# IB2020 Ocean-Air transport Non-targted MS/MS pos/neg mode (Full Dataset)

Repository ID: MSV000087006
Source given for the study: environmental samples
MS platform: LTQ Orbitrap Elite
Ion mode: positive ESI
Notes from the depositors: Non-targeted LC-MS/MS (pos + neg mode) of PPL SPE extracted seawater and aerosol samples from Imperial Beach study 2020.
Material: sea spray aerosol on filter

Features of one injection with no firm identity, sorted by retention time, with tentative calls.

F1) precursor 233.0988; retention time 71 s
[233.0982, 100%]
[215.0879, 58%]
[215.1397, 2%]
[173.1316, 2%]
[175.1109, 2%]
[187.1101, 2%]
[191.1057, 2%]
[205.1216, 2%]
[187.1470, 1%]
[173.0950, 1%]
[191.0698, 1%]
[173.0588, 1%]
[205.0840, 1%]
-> Mass differences fit H2O to 215.0879. Ranked ion formulas (unconfirmed): C14H17OS+ (score 0.65, explains 43%). The first would be C14H16OS as [M+H]+.

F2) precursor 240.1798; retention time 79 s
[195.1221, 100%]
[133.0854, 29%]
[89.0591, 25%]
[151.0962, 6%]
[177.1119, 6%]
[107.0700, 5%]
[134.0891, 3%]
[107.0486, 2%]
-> [M+NH4]+ of C10H22O5, probably 3,6,9,12-Tetraoxatetradecan-1-ol, CCOCCOCCOCCOCCO. (p = 0.72).
Possible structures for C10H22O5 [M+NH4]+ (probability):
3,6,9,12-Tetraoxatetradecan-1-ol, CCOCCOCCOCCOCCO (72%)
something else (28%)
Assigned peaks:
m/z 89.0591 C4H9O2+
m/z 107.0700 C4H11O3+ (*OCCOCCO)
m/z 151.0962 C6H15O4+ (*OCCOCCOCCO)
m/z 177.1119 C8H17O4+ (C2H9NO lost)
m/z 195.1221 C8H19O5+ (C2H7N lost)

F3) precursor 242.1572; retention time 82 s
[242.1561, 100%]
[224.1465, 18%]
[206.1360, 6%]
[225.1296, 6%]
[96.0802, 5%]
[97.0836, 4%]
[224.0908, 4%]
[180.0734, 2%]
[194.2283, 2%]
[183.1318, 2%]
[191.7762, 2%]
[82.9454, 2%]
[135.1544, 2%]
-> Ion formula probably C12H21N2O3+. The selected precursor is its M+1 isotope peak.

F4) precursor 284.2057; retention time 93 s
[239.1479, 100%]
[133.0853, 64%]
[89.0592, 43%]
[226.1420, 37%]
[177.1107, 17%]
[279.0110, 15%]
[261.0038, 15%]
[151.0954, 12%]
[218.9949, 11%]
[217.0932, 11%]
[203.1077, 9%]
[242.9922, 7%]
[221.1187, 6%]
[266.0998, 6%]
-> Likely formula C12H26O6 ([M+NH4]+, ion C12H30NO6+). (p = 0.83).
Assigned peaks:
m/z 89.0592 C4H9O2+
m/z 133.0853 C6H13O3+
m/z 151.0954 C6H15O4+
m/z 239.1479 C10H23O6+ (C2H7N lost)

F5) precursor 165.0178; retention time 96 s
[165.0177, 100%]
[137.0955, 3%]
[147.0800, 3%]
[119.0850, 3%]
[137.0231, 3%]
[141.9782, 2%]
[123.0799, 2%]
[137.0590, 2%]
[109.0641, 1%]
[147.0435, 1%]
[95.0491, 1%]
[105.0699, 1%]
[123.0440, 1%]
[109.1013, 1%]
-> Ion formula probably C8H5O4+. This ion alone may not settle the call.

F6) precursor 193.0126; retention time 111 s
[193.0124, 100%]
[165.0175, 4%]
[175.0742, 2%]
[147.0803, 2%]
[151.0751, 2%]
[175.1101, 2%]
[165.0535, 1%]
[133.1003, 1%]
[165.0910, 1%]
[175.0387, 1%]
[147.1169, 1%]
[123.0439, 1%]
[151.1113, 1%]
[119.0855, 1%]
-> Ion formula probably C9H5O5+. This scan alone may not settle the call.

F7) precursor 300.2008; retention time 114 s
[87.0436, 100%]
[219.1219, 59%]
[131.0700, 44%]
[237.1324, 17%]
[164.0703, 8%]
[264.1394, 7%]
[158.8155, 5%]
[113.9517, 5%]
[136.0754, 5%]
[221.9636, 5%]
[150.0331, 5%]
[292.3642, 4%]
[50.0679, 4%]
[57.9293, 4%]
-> Tentatively Hexaethylene glycol, OCCOCCOCCOCCOCCOCCO (C12H26O7, [M+NH4]+). (p = 0.59).
Possible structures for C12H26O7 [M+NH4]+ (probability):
Hexaethylene glycol, OCCOCCOCCOCCOCCOCCO (59%)
something else (41%)
Assigned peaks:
m/z 87.0436 C4H7O2+
m/z 131.0700 C6H11O3+
m/z 219.1219 C10H19O5+ (C2H11NO2 lost)
m/z 237.1324 C10H21O6+ (C2H9NO lost)

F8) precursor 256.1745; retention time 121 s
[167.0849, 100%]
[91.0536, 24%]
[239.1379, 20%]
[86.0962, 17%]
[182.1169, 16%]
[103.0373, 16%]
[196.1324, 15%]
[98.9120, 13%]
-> Ion formula probably C10H26NO6+. This ion alone may not settle the call.

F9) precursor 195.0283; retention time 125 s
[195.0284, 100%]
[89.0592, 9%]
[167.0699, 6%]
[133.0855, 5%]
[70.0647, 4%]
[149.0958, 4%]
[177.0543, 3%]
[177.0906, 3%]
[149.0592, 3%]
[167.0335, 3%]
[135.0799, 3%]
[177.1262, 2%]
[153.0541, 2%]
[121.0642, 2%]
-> Probably not a sample metabolite as such: calcium adduct ion, CaC3H11N2O5+. (p = 0.51)

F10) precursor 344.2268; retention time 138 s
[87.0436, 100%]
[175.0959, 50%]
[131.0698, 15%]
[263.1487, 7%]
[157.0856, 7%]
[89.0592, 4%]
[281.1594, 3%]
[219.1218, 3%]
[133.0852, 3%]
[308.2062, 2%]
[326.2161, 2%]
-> Tentatively heptaethylene glycol, OCCOCCOCCOCCOCCOCCOCCO (C14H30O8, [M+NH4]+). (p = 0.67).
Possible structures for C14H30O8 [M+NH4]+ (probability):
heptaethylene glycol, OCCOCCOCCOCCOCCOCCOCCO (67%)
something else (33%)
Assigned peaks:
m/z 87.0436 C4H7O2+
m/z 89.0592 C4H9O2+
m/z 131.0698 C6H11O3+
m/z 157.0856 C8H13O3+
m/z 175.0959 C8H15O4+

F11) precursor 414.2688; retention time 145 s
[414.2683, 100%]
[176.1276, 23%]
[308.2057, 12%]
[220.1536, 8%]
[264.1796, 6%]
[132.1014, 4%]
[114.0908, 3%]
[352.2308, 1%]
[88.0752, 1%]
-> Likely formula C18H39NO9 ([M+H]+, ion C18H40NO9+). (p = 0.82).
Possible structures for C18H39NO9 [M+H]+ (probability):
OCCOCCOCCNCCOCCOCCOCCOCCOCCO (19%)
OCCOCCOCCN(CCOCCOCCO)CCOCCOCCO (11%)
OCCOCCOCCOCCOCCN(CCOCCO)CCOCCO (in silico) (3%)
something else (67%)
Assigned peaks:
m/z 114.0908 C6H12NO+
m/z 132.1014 C6H14NO2+
m/z 176.1276 C8H18NO3+
m/z 220.1536 C10H22NO4+
m/z 264.1796 C12H26NO5+
m/z 308.2057 C14H30NO6+
m/z 352.2308 C16H34NO7+ (C2H6O2 lost)
m/z 414.2683 C18H40NO9+ precursor

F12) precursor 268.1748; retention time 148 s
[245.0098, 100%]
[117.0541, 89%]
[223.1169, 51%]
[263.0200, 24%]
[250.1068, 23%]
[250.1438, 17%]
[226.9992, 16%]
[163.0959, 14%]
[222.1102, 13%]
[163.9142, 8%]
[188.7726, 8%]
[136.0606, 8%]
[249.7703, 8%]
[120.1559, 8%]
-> Ion formula probably C11H26NO6+. This scan alone may not settle the call.

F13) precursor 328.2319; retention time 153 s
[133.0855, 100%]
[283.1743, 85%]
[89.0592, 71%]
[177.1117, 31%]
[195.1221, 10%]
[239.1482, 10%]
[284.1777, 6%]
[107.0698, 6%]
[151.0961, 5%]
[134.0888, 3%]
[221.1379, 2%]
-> Tentatively CCOCCOCCOCCOCCOCCOCCO (C14H30O7, [M+NH4]+). (p = 0.63).
Possible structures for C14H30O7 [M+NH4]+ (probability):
CCOCCOCCOCCOCCOCCOCCO (63%)
something else (37%)
Assigned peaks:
m/z 89.0592 C4H9O2+
m/z 107.0698 C4H11O3+
m/z 133.0855 C6H13O3+
m/z 151.0961 C6H15O4+
m/z 177.1117 C8H17O4+
m/z 195.1221 C8H19O5+
m/z 239.1482 C10H23O6+ (C4H11NO lost)
m/z 283.1743 C12H27O7+ (C2H7N lost)

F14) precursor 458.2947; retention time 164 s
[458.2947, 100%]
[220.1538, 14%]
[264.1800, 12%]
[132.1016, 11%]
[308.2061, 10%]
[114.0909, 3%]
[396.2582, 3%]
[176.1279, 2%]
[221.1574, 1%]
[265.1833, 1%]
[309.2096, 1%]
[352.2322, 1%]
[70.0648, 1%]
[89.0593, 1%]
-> Likely formula C20H43NO10 ([M+H]+, ion C20H44NO10+). (p = 0.80).
Possible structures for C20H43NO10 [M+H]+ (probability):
OCCOCCOCCOCCNCCOCCOCCOCCOCCOCCO (26%)
OCCOCCOCCOCCN(CCOCCOCCO)CCOCCOCCO (in silico) (3%)
OCCOCCOCCOCCN(CCOCCO)CCOCCOCCOCCO (in silico) (3%)
something else (68%)
Assigned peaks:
m/z 70.0648 C4H8N+
m/z 89.0593 C4H9O2+
m/z 114.0909 C6H12NO+
m/z 132.1016 C6H14NO2+
m/z 176.1279 C8H18NO3+
m/z 220.1538 C10H22NO4+
m/z 264.1800 C12H26NO5+
m/z 308.2061 C14H30NO6+
m/z 352.2322 C16H34NO7+
m/z 396.2582 C18H38NO8+ (C2H6O2 lost)
m/z 458.2947 C20H44NO10+ precursor

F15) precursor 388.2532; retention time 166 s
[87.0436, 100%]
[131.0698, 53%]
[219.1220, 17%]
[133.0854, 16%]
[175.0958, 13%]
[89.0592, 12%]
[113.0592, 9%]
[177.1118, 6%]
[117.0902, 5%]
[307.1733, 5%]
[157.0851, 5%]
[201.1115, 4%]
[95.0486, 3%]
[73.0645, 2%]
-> Tentatively Octaethylene glycol, OCCOCCOCCOCCOCCOCCOCCOCCO or a related isomer (C16H34O9, [M+NH4]+). (p = 0.66).
Possible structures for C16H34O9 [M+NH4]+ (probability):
Octaethylene glycol, OCCOCCOCCOCCOCCOCCOCCOCCO (46%)
something else (54%)
Assigned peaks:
m/z 87.0436 C4H7O2+
m/z 89.0592 C4H9O2+
m/z 113.0592 C6H9O2+
m/z 117.0902 C6H13O2+
m/z 131.0698 C6H11O3+
m/z 133.0854 C6H13O3+
m/z 157.0851 C8H13O3+
m/z 175.0958 C8H15O4+
m/z 177.1118 C8H17O4+
m/z 201.1115 C10H17O4+
m/z 307.1733 C14H27O7+ (C2H11NO2 lost)
